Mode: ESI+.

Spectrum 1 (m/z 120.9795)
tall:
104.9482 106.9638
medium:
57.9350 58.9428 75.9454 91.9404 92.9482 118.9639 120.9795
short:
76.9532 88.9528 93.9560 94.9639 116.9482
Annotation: Likely inorganic or metal-containing ion. Estimated probability 0.80. Observed at 24.7 min.

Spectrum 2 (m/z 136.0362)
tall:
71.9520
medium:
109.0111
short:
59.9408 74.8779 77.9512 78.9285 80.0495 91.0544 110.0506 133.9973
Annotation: Fragments with one fitting formula: 91.0544 C7H7+, 80.0495 C5H6N+. Observed at 24.7 min.

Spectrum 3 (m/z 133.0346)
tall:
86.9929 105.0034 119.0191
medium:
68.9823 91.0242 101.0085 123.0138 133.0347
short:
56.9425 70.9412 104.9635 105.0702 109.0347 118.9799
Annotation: Reads as magnesium adduct ion (MgC3H9O4+). Estimated probability 0.97. Observed at 24.7 min.

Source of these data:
MS platform: Q Exactive HF
Setting: river, Luxembourg monitoring
Extract: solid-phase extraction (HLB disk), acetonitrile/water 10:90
Method: LC-HRMS Q Exactive HF, positive mode
Material: river surface water
Data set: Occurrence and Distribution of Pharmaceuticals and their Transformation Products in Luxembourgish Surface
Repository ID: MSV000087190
